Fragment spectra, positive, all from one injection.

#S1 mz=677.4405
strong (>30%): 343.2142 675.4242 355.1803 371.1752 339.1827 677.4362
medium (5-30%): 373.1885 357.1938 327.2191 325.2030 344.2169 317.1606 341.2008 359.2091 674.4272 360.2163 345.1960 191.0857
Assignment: Unknown. RT = 501 s

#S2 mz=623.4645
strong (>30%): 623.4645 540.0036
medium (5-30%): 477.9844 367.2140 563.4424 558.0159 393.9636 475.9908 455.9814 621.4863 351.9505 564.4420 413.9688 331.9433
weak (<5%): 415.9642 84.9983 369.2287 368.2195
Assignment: Precursor loses C2H4O2 to 563.4424. RT = 626 s

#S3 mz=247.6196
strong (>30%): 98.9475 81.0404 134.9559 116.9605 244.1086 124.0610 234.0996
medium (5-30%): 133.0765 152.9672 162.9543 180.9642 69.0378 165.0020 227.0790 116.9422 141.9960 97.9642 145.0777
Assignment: Not annotated. RT = 326 s

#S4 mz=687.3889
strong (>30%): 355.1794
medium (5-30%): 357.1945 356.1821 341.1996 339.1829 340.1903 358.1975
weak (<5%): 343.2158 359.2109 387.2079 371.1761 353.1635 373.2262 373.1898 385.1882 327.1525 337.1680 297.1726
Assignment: Candidate ion formulas, none certain: C34H59N2O10S+ (score 0.13, explains 100%). RT = 248 s

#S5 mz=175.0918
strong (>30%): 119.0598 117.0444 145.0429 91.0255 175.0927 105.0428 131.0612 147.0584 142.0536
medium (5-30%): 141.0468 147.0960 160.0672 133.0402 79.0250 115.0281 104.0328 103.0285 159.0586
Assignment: Precursor loses CO to 147.0960. RT = 272 s

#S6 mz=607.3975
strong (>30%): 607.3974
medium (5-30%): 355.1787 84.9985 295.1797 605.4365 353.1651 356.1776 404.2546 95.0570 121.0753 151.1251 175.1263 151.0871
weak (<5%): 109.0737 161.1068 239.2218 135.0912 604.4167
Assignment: Fragments with one fitting formula: 161.1068 C10H13N2+, 151.0871 C8H11N2O+, 135.0912 C8H11N2+. RT = 527 s

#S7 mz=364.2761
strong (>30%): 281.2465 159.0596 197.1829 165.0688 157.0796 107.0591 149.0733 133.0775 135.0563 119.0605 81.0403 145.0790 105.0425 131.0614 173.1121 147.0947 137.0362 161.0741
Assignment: Fragments with one fitting formula: 119.0605 C7H7N2+. RT = 272 s

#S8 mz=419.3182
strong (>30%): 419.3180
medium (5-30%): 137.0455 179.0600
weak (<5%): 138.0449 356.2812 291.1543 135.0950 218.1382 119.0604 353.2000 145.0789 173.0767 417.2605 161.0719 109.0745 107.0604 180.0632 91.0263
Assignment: Fragments with one fitting formula: 137.0455 C5H5N4O+, 119.0604 C7H7N2+, 107.0604 C6H7N2+. RT = 392 s

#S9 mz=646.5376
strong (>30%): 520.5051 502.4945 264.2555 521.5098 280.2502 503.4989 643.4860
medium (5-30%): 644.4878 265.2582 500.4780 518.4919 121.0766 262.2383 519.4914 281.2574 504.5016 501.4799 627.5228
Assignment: Precursor loses C6H10O4 to 500.4780. RT = 600 s

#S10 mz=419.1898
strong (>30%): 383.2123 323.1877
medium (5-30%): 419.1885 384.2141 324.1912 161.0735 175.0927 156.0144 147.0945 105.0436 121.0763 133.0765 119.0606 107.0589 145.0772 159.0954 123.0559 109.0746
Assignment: Precursor loses HCl to 383.2123. Fragments with one fitting formula: 119.0606 C7H7N2+. RT = 343 s

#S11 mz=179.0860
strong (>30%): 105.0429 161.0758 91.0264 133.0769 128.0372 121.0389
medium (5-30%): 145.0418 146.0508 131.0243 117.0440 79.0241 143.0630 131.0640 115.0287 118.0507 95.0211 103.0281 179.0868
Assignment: Precursor loses H2O to 161.0758. RT = 267 s

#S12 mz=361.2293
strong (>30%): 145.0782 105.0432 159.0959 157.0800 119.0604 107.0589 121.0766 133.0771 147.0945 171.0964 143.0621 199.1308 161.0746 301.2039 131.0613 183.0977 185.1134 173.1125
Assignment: Fragments with one fitting formula: 119.0604 C7H7N2+. RT = 284 s

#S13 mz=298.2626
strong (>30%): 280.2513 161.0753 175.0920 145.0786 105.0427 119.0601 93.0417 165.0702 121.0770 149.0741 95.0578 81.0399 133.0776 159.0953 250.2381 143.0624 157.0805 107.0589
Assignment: Precursor loses H2O to 280.2513. RT = 281 s

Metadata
Species: Sarcophyton glaucum
Instrument: maXis
Sample metadata: material: soft coral crude extract; strain: S. glaucum clade D; extract: dichloromethane-methanol (1:1); setting: Neco Channel; method: C18 reverse phase, ESI positive, maXis; latitude and longitude as deposited: 7.21 N, 134.38 E
Project: Sarcophyton coral samples from Palau
Tags: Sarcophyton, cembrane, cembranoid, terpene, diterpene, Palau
